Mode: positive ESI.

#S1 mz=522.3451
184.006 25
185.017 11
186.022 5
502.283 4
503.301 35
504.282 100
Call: Best ion formula, uncertain: C26H51NO7P+. The selected precursor is its M+2 isotope peak. Retention 409 s.

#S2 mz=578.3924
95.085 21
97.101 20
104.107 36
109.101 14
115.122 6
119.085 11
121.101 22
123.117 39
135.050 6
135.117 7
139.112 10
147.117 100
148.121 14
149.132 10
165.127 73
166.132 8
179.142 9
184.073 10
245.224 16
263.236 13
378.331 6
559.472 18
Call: Low-mass fragments fit 165.127 C11H17O+, 149.132 C11H17+, 147.117 C11H15+, 139.112 C9H15O+, 135.117 C10H15+, 123.117 C9H15+, 121.101 C9H13+, 119.085 C9H11+, 115.122 C6H15N2+, 109.101 C8H13+, 104.107 C5H14NO+, 97.101 C7H13+, 95.085 C7H11+. No confident formula. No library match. Retention 410 s.

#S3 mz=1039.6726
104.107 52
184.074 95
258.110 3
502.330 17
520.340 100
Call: Best ion formula, uncertain: C52H101N2O14P2+. Likely class: Glycerophospholipids. Estimated probability 0.84. Retention 411 s.
Peak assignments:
104.107 = C5H14NO+
184.074 = C5H15NO4P+

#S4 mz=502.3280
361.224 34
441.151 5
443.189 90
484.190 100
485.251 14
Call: Best ion formula, uncertain: C26H49NO6P+. This scan alone may not settle the call. Much of the strong signal is not assigned to this ion. Retention 412 s.

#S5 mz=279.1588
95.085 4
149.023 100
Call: Tentatively Dibutyl phthalate, CCCCOC(=O)c1ccccc1C(=O)OCCCC or a related isomer (C16H22O4, [M+H]+). Estimated probability 0.52. Retention 415 s.
Structure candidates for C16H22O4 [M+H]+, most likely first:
Dibutyl phthalate, CCCCOC(=O)c1ccccc1C(=O)OCCCC (52%)
Diisobutyl phthalate, CC(C)COC(=O)c1ccccc1C(=O)OCC(C)C (7%)
MEHP, CCCCC(CC)COC(=O)c1ccccc1C(=O)O (5%)
none of these (36%)
Peak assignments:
95.085 = C7H11+
149.023 = C8H5O3+

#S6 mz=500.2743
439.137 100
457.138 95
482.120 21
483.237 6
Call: The ion is C23H44NNaO7P+. This scan alone may not settle the call. Much of the strong signal is not assigned to this ion. Retention 423 s.

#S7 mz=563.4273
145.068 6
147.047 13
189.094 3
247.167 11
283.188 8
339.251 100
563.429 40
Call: Best ion formula, uncertain: C32H60NaO6+. Estimated probability 0.67. Retention 423 s.
Peak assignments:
247.167 = C14H24NaO2+
283.188 = C14H28NaO4+
339.251 = C18H36NaO4+
563.429 = C32H60NaO6+ precursor

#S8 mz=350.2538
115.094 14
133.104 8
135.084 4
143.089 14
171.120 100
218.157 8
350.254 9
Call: Formula candidates: C18H40NOS2+ (82% of fragment height). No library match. Retention 426 s.

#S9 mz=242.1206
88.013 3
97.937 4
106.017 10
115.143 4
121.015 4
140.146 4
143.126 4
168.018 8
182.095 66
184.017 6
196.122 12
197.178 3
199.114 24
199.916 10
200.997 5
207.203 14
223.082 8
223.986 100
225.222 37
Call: Best ion formula, uncertain: C12H20NO2S+. This scan alone may not settle the call. Much of the strong signal is not assigned to this ion. Retention 428 s.

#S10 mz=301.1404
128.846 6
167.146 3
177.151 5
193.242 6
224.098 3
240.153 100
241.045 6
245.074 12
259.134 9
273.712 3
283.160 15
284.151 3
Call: The ion is C16H22NaO4+. Another ion of the same compound would help confirm this. Much of the strong signal is not assigned to this ion. Retention 429 s.

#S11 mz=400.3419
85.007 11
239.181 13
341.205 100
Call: Best ion formula, uncertain: C23H46NO4+. Much of the strong signal is not assigned to this ion. Retention 433 s.

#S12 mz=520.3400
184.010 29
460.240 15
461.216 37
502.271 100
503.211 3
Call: The ion is C26H51NO7P+. This scan alone may not settle the call. Much of the strong signal is not assigned to this ion. Retention 435 s.

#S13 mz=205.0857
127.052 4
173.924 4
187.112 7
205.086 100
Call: Best ion formula, uncertain: C12H13O3+. This scan alone may not settle the call. Retention 436 s.

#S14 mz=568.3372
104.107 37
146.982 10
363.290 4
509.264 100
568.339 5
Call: C28H52NNaO7P+; most likely C28H52NO7P as [M+Na]+. No structure assigned. Likely class: Glycerophospholipids. Estimated probability 0.93. Retention 438 s.
Peak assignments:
104.107 = C5H14NO+
146.982 = C2H5NaO4P+
363.290 = C23H39O3+
509.264 = C25H43NaO7P+ loss of C3H9N
568.339 = C28H52NNaO7P+ precursor

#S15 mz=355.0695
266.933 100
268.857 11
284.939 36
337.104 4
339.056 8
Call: Likely siloxane background ion. This scan alone may not settle the call. Estimated probability 0.93. Retention 441 s.

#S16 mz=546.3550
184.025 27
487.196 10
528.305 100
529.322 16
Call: The ion is C28H53NO7P+. This scan alone may not settle the call. Much of the strong signal is not assigned to this ion. Retention 444 s.

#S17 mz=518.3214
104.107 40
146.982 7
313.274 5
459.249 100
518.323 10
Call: Probably LPC 16:0, C24H50NO7P, as [M+Na]+. Estimated probability 0.73. Retention 448 s.
Peak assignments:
104.107 = C5H14NO+
146.982 = C2H5NaO4P+
313.274 = C19H37O3+
459.249 = C21H41NaO7P+ loss of C3H9N
518.323 = C24H50NNaO7P+ precursor

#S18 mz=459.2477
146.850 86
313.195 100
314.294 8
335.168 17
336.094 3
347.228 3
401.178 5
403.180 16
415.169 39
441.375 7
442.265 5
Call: Best ion formula, uncertain: C21H41NaO7P+. This scan alone may not settle the call. Retention 456 s.

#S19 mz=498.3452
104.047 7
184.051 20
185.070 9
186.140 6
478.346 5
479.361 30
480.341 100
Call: Best ion formula, uncertain: C24H51NO7P+. The selected precursor is its M+2 isotope peak. Retention 458 s.

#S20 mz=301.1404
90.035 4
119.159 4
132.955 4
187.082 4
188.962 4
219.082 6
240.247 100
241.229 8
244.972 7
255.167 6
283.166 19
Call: The ion is C16H22NaO4+. Another ion of the same compound would help confirm this. Much of the strong signal is not assigned to this ion. Retention 459 s.

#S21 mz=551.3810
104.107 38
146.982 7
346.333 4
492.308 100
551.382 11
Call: Mass differences fit C3H9N to 492.308. Low-mass fragments fit 104.107 C5H14NO+. No confident formula. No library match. Retention 460 s.

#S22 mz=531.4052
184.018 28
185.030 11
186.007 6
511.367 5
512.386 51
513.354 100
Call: Best ion formula, uncertain: C33H55O5+. This scan alone may not settle the call. Much of the strong signal is not assigned to this ion. Retention 461 s.

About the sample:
Organism or sample type: Homo sapiens
Acquired on: LTQ Velos ETD
Material: blood plasma
Clinical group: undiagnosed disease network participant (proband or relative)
Method: LC-MS/MS lipidomics positive mode
Title: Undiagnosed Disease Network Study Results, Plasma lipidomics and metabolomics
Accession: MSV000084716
